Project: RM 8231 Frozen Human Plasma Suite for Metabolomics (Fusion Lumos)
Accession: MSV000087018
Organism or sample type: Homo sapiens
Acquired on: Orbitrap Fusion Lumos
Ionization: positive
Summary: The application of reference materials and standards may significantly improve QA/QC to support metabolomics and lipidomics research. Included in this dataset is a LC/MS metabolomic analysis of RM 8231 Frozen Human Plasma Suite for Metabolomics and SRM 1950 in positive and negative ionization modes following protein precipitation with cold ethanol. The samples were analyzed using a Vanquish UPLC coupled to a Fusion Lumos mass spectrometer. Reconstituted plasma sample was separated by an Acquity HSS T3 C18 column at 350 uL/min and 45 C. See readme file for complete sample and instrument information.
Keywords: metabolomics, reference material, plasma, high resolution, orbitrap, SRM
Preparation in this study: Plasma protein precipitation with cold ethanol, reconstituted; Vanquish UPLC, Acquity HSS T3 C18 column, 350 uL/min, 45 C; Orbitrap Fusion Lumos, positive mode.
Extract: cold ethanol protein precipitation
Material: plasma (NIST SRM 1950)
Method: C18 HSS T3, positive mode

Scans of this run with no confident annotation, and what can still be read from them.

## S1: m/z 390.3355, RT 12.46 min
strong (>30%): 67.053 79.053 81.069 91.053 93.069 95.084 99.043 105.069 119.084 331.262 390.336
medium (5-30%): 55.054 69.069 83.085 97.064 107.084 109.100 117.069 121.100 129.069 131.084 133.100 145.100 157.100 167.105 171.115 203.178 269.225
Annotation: Probably FA 20:4 ester of choline, C25H44NO2, as [M]+. Confidence 0.72.
Peak formulas, by exact mass: 55.054 C4H7+; 67.053 C5H7+; 69.069 C5H9+; 79.053 C6H7+; 81.069 C6H9+; 83.085 C6H11+; 91.053 C7H7+; 93.069 C7H9+; 95.084 C7H11+; 97.064 C6H9O+; 99.043 C5H7O2+; 105.069 C8H9+; 107.084 C8H11+; 109.100 C8H13+; 117.069 C9H9+; 119.084 C9H11+; 121.100 C9H13+; 129.069 C10H9+; 131.084 C10H11+; 133.100 C10H13+; 145.100 C11H13+; 157.100 C12H13+; 167.105 C10H15O2+; 171.115 C13H15+; 203.178 C15H23+; 390.336 C25H44NO2+ (precursor)

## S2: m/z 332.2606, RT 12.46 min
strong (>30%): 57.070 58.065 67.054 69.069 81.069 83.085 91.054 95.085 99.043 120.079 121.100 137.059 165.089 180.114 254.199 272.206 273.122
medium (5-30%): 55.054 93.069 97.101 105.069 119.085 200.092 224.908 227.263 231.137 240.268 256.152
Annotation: Ranked ion formulas (unconfirmed): C18H38NO2S+ (score 0.15, explains 73%). Low-mass fragments fit 121.100 C9H13+, 120.079 C8H10N+, 119.085 C9H11+, 105.069 C8H9+, 99.043 C5H7O2+, 97.101 C7H13+, 95.085 C7H11+, 93.069 C7H9+, 91.054 C7H7+, 83.085 C6H11+, 81.069 C6H9+, 69.069 C5H9+, 67.054 C5H7+, 58.065 C3H8N+, 57.070 C4H9+, 55.054 C4H7+.

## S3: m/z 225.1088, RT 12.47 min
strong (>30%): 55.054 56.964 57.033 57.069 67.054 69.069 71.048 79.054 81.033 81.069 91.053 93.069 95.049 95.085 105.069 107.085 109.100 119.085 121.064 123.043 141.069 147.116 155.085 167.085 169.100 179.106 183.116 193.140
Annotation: Low-mass fragments fit 109.100 C8H13+, 95.085 C7H11+, 81.069 C6H9+, 71.048 C4H7O+, 69.069 C5H9+, 67.054 C5H7+, 57.069 C4H9+, 57.033 C3H5O+, 55.054 C4H7+.

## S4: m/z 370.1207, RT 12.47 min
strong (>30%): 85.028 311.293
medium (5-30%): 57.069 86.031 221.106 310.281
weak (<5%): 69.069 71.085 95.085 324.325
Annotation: Low-mass fragments fit 85.028 C4H5O2+, 57.069 C4H9+.

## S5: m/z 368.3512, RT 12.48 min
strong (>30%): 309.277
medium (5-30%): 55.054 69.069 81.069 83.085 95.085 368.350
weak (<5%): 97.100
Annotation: Tentatively the lipid FA 18:1 ester of choline (C23H46NO2, [M]+). Confidence 0.64.
Peak formulas, by exact mass: 55.054 C4H7+; 69.069 C5H9+; 81.069 C6H9+; 83.085 C6H11+; 95.085 C7H11+; 97.100 C7H13+; 309.277 C20H37O2+ (C3H9N lost); 368.350 C23H46NO2+ (precursor)

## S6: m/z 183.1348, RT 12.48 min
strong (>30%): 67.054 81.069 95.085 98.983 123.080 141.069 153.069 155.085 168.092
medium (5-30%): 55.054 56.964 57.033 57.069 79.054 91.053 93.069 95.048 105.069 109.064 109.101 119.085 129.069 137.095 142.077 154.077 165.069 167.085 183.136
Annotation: Low-mass fragments fit 137.095 C9H13O+, 123.080 C8H11O+, 109.101 C8H13+, 109.064 C7H9O+, 57.069 C4H9+.

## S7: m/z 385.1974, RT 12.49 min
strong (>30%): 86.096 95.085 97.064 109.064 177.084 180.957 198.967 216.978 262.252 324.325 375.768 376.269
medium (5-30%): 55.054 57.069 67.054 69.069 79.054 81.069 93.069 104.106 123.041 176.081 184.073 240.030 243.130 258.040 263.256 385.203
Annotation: Low-mass fragments fit 109.064 C7H9O+, 104.106 C5H14NO+, 97.064 C6H9O+, 95.085 C7H11+, 93.069 C7H9+, 86.096 C5H12N+, 81.069 C6H9+, 79.054 C6H7+, 69.069 C5H9+, 67.054 C5H7+, 57.069 C4H9+, 55.054 C4H7+.

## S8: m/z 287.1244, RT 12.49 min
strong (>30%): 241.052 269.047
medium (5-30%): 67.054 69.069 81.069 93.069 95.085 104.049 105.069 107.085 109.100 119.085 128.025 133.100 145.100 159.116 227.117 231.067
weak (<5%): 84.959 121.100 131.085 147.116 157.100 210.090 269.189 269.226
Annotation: Ion formula probably C15H20NaO4+. This scan alone may not settle the call. Much of the strong signal is not assigned to this ion.

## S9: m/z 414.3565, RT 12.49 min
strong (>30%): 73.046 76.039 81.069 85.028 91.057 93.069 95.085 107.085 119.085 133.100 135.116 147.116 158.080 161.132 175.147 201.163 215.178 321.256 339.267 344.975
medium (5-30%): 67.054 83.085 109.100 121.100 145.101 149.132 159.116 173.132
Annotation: Low-mass fragments fit 173.132 C13H17+, 161.132 C12H17+, 159.116 C12H15+, 158.080 C7H12NO3+, 149.132 C11H17+, 147.116 C11H15+, 145.101 C11H13+, 135.116 C10H15+, 133.100 C10H13+, 121.100 C9H13+, 119.085 C9H11+, 109.100 C8H13+, 107.085 C8H11+, 95.085 C7H11+, 93.069 C7H9+, 85.028 C4H5O2+, 83.085 C6H11+, 81.069 C6H9+, 76.039 C2H6NO2+, 67.054 C5H7+.

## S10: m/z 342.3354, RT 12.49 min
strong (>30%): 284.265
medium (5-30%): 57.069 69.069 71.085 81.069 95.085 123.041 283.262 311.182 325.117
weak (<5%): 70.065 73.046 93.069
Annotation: Composition C21H44NO2+; not identified further. Much of the strong signal is not assigned to this ion.

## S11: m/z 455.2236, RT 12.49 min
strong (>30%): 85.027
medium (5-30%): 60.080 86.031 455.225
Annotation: Low-mass fragments fit 85.027 C4H5O2+, 60.080 C3H10N+.

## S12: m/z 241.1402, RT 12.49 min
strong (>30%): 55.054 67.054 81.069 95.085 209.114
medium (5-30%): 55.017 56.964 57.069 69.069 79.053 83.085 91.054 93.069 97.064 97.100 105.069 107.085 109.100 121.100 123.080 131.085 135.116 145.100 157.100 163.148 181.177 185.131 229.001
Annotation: C11H22NaO4+; most likely C11H22O4 as [M+Na]+. No structure assigned. Confidence 0.74.
Peak formulas, by exact mass: 55.017 C3H3O+; 55.054 C4H7+; 57.069 C4H9+; 67.054 C5H7+; 69.069 C5H9+; 79.053 C6H7+; 81.069 C6H9+; 83.085 C6H11+; 91.054 C7H7+; 93.069 C7H9+; 95.085 C7H11+; 97.064 C6H9O+; 97.100 C7H13+; 105.069 C8H9+; 107.085 C8H11+; 109.100 C8H13+; 121.100 C9H13+; 123.080 C8H11O+; 131.085 C10H11+; 135.116 C10H15+; 145.100 C11H13+ (H9NaO4 lost); 209.114 C10H18NaO3+ (CH4O lost)

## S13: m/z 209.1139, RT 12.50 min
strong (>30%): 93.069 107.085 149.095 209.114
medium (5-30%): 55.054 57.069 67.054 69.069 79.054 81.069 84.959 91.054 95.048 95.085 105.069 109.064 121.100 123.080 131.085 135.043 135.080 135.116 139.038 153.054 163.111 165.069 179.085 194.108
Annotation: Ion formula probably C10H18NaO3+. The call may need more than this one scan. Confidence 0.74.
Peak formulas, by exact mass: 55.054 C4H7+; 57.069 C4H9+; 67.054 C5H7+; 69.069 C5H9+; 79.054 C6H7+; 81.069 C6H9+; 91.054 C7H7+; 93.069 C7H9+; 95.048 C6H7O+; 95.085 C7H11+; 105.069 C8H9+; 107.085 C8H11+; 109.064 C7H9O+; 121.100 C9H13+ (CH5NaO3 lost); 123.080 C8H11O+ (C2H7NaO2 lost); 131.085 C10H11+ (H7NaO3 lost); 135.080 C9H11O+ (CH7NaO2 lost); 135.116 C10H15+ (H3NaO3 lost); 149.095 C10H13O+ (H5NaO2 lost); 209.114 C10H18NaO3+ (precursor)

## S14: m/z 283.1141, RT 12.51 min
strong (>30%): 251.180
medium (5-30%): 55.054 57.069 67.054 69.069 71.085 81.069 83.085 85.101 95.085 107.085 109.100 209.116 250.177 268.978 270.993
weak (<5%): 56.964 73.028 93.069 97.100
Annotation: Ion formula probably C12H20NaO6+. The call may need more than this one scan.

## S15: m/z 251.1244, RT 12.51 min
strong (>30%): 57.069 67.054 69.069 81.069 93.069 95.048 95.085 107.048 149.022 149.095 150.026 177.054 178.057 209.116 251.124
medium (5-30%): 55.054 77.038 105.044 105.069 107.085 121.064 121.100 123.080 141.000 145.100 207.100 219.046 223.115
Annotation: Ion formula probably C12H20NaO4+. The call may need more than this one scan. Confidence 0.60.
Peak formulas, by exact mass: 55.054 C4H7+; 57.069 C4H9+; 67.054 C5H7+; 69.069 C5H9+; 77.038 C6H5+; 81.069 C6H9+; 93.069 C7H9+; 95.048 C6H7O+; 95.085 C7H11+; 105.069 C8H9+; 107.048 C7H7O+; 107.085 C8H11+; 121.064 C8H9O+; 121.100 C9H13+; 123.080 C8H11O+; 145.100 C11H13+; 149.095 C10H13O+; 209.116 C12H17O3+ (H3NaO lost); 251.124 C12H20NaO4+ (precursor)

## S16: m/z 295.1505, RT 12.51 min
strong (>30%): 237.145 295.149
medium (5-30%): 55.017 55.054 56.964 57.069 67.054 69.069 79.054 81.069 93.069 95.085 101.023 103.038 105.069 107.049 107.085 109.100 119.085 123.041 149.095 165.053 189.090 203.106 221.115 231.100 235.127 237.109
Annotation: Ion formula probably C14H24NaO5+. The call may need more than this one scan. Confidence 0.69.
Peak formulas, by exact mass: 55.017 C3H3O+; 55.054 C4H7+; 57.069 C4H9+; 67.054 C5H7+; 69.069 C5H9+; 79.054 C6H7+; 81.069 C6H9+; 93.069 C7H9+; 95.085 C7H11+; 101.023 C4H5O3+; 103.038 C4H7O3+; 105.069 C8H9+; 107.049 C7H7O+; 107.085 C8H11+; 109.100 C8H13+; 119.085 C9H11+; 123.041 C5H8NaO2+; 149.095 C10H13O+; 189.090 C12H13O2+; 203.106 C13H15O2+ (CH9NaO3 lost); 221.115 C13H17O3+ (CH7NaO2 lost); 237.145 C12H22NaO3+ (C2H2O2 lost); 295.149 C14H24NaO5+ (precursor)
Structure candidates for C14H24O5 [M+Na]+, most likely first: CC(=O)OC1CC(C(C)(C)O)C(OC(C)=O)CC1C, p=20%; CC(=O)OCC(C)C1OCC(OC(C)=O)C(C)C1C, p=3%; CCC1(C(C)C)OC(OC(C)=O)C(OC(C)=O)C1C, p=3%; something else, p=74%

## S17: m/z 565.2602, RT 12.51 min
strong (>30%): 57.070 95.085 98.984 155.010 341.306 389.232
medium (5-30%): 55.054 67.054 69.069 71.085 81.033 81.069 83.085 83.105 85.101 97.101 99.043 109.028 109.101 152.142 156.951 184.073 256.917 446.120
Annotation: C27H42NaO11+; most likely C27H42O11 as [M+Na]+. No structure assigned. This scan alone may not settle the call. Confidence 0.87.
Peak formulas, by exact mass: 55.054 C4H7+; 57.070 C4H9+; 67.054 C5H7+; 69.069 C5H9+; 71.085 C5H11+; 81.033 C5H5O+; 81.069 C6H9+; 83.085 C6H11+; 85.101 C6H13+; 95.085 C7H11+; 97.101 C7H13+; 99.043 C5H7O2+; 109.028 C6H5O2+; 109.101 C8H13+
Structure candidates for C27H42O11 [M+Na]+, most likely first: Cortolone-3-glucuronide, CC12CC(OC3OC(C(=O)O)C(O)C(O)C3O)CCC1CCC1C2C(=O)CC2(C)C1CCC2(O)C(O)CO, p=36%; CC12CCC(O)CC1CCC1C2C(O)CC2(C)C1CCC2(O)C(=O)COC1OC(C(=O)O)C(O)C(O)C1O, p=13%; CC12CCC(OC3OC(C(=O)O)C(O)C(O)C3O)CC1CCC1C2C(O)CC2(C)C1CCC2(O)C(=O)CO, p=10%; CC(=O)C1CCC2C3CCC4CC(O)(OC5OC(C(=O)O)C(O)C(O)C5O)C(O)(O)CC4(C)C3CCC12C, p=3%; something else, p=38%

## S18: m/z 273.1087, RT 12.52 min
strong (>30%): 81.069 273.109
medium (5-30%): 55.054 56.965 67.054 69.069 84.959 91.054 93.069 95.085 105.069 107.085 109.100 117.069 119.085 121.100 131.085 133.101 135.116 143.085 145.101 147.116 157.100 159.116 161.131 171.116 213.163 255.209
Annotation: Ion formula probably C16H17O4+. Confidence 0.71.
Peak formulas, by exact mass: 55.054 C4H7+; 67.054 C5H7+; 69.069 C5H9+; 81.069 C6H9+; 91.054 C7H7+; 93.069 C7H9+; 95.085 C7H11+; 105.069 C8H9+; 107.085 C8H11+; 109.100 C8H13+; 117.069 C9H9+; 119.085 C9H11+; 121.100 C9H13+; 131.085 C10H11+; 133.101 C10H13+; 143.085 C11H11+; 145.101 C11H13+; 157.100 C12H13+; 159.116 C12H15+; 171.116 C13H15+; 273.109 C16H17O4+ (precursor)

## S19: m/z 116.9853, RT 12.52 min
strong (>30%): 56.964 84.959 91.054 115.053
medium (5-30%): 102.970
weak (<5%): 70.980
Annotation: Likely calcium adduct ion: CaC2H5O3+. Confidence 0.54.
